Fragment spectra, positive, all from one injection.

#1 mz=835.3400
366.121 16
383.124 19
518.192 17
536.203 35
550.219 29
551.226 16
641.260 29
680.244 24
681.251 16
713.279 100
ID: Tentative composition C42H51N4O14+. RT = 5.4 min.
Annotated peaks: 366.121 = C20H18N2O5+• | 383.124 = C20H19N2O6+ | 518.192 = C28H28N3O7+ | 536.203 = C28H30N3O8+ | 550.219 = C29H32N3O8+ | 551.226 = C26H35N2O11+ | 680.244 = C34H38N3O12+ | 713.279 = C35H43N3O13+•

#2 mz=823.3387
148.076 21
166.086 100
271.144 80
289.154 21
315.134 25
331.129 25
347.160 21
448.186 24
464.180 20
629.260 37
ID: Tentative composition C41H51N4O14+. Another ion of the same compound would help confirm this. RT = 5.5 min.
Annotated peaks: 148.076 = C9H10NO+ | 166.086 = C9H12NO2+ | 271.144 = C16H19N2O2+ | 289.154 = C16H21N2O3+ | 315.134 = C17H19N2O4+ | 331.129 = C17H19N2O5+ | 347.160 = C18H23N2O5+ | 448.186 = C25H26N3O5+ | 464.180 = C22H28N2O9+•

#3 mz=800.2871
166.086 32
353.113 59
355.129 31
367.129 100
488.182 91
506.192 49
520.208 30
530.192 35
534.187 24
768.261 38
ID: Mass differences fit CH4O to 768.261. RT = 5.5 min

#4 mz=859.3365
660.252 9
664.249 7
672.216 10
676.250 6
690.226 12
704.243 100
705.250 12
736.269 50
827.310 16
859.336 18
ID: Tentative composition C42H52N4NaO14+. RT = 5.3 min.
Annotated peaks: 660.252 = C33H39N3NaO10+ | 664.249 = C32H39N3NaO11+ | 672.216 = C33H35N3NaO11+ | 690.226 = C33H37N3NaO12+ | 704.243 = C34H39N3NaO12+ | 705.250 = C34H40N3NaO12+• | 736.269 = C35H43N3NaO13+ | 827.310 = C41H48N4NaO13+ | 859.336 = C42H52N4NaO14+ precursor

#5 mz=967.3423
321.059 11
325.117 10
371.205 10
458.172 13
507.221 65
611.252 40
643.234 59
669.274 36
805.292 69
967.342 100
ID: Mass differences fit C6H10O5 to 805.292. RT = 5.5 min

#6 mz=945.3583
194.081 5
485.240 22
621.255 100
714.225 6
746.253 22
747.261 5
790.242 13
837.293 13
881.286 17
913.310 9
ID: Tentative composition C42H66KO19S+. Another ion of the same compound would help confirm this. RT = 5.5 min.
Annotated peaks: 485.240 = C24H37O10+ | 621.255 = C31H41O13+ | 837.293 = C38H54KO18+

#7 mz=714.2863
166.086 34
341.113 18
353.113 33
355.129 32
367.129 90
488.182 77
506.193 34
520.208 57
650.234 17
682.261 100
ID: Likely formula C35H43N3O13 ([M+H]+, ion C35H44N3O13+). RT = 5.3 min.
Annotated peaks: 166.086 = C9H12NO2+ | 341.113 = C18H17N2O5+ | 353.113 = C19H17N2O5+ | 355.129 = C19H19N2O5+ | 367.129 = C20H19N2O5+ | 488.182 = C27H26N3O6+ | 506.193 = C27H28N3O7+ | 520.208 = C28H30N3O7+ | 650.234 = C33H36N3O11+ | 682.261 = C34H40N3O12+

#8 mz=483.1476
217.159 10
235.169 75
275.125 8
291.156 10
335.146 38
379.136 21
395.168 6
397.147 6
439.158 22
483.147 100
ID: Tentative composition C20H28NaO12+. RT = 5.4 min.
Annotated peaks: 217.159 = C15H21O+ | 235.169 = C15H23O2+ | 275.125 = C14H20NaO4+ | 291.156 = C15H24NaO4+ | 335.146 = C16H24NaO6+ | 379.136 = C17H24NaO8+ | 395.168 = C18H28NaO8+ | 397.147 = C17H26NaO9+ | 439.158 = C19H28NaO10+ | 483.147 = C20H28NaO12+ precursor

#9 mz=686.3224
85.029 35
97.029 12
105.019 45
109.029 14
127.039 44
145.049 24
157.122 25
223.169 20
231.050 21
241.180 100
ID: Small ions: 157.122 C9H17O2+, 127.039 C6H7O3+, 109.029 C6H5O2+, 105.019 C3H5O4+, 97.029 C5H5O2+, 85.029 C4H5O2+. RT = 5.3 min

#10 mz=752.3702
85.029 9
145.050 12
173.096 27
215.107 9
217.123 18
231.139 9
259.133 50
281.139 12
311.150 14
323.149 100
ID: Small ions: 173.096 C12H13O+, 145.050 C6H9O4+. RT = 5.4 min

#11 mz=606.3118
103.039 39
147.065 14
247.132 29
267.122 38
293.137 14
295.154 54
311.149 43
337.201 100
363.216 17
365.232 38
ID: Likely formula C28H44O13 ([M+NH4]+, ion C28H48NO13+). RT = 5.5 min.
Annotated peaks: 103.039 = C4H7O3+ | 147.065 = C6H11O4+ | 247.132 = C15H19O3+ | 267.122 = C14H19O5+ | 295.154 = C16H23O5+ | 311.149 = C16H23O6+ | 337.201 = C19H29O5+ | 365.232 = C21H33O5+

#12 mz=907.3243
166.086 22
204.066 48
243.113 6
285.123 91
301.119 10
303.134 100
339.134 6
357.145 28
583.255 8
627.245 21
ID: Likely formula C44H50N4O17 ([M+H]+, ion C44H51N4O17+). Likely class: Tetrapyrroles and derivatives. RT = 5.5 min.
Annotated peaks: 166.086 = C9H12NO2+ | 204.066 = C11H10NO3+ | 243.113 = C14H15N2O2+ | 285.123 = C16H17N2O3+ | 301.119 = C16H17N2O4+ | 303.134 = C16H19N2O4+ | 339.134 = C19H19N2O4+ | 357.145 = C19H21N2O5+

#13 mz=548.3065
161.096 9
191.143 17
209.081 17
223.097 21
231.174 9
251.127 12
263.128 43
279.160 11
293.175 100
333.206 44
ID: Likely formula C26H42O11 ([M+NH4]+, ion C26H46NO11+). RT = 5.6 min.
Annotated peaks: 161.096 = C11H13O+ | 191.143 = C13H19O+ | 209.081 = C11H13O4+ | 223.097 = C12H15O4+ | 231.174 = C16H23O+ | 251.127 = C14H19O4+ | 263.128 = C15H19O4+ | 279.160 = C16H23O4+ | 293.175 = C17H25O4+

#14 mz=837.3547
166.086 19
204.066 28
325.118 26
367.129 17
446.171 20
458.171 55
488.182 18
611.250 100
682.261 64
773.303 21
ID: Tentative composition C42H53N4O14+. RT = 5.3 min.
Annotated peaks: 166.086 = C9H12NO2+ | 204.066 = C11H10NO3+ | 325.118 = C18H17N2O4+ | 367.129 = C20H19N2O5+ | 446.171 = C25H24N3O5+ | 458.171 = C26H24N3O5+ | 488.182 = C27H26N3O6+ | 682.261 = C34H40N3O12+ | 773.303 = C40H45N4O12+

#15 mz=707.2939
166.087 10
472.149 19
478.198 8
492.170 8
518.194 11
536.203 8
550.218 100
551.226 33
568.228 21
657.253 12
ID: Likely formula C36H42N4O11 ([M+H]+, ion C36H43N4O11+). RT = 5.3 min.
Annotated peaks: 166.087 = C9H12NO2+ | 472.149 = C23H24N2O9+• | 478.198 = C26H28N3O6+ | 536.203 = C28H30N3O8+ | 550.218 = C29H32N3O8+ | 551.226 = C26H35N2O11+ | 568.228 = C29H34N3O9+

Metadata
Species named by the depositors: Viridiplantae
Instrument: Orbitrap Fusion
This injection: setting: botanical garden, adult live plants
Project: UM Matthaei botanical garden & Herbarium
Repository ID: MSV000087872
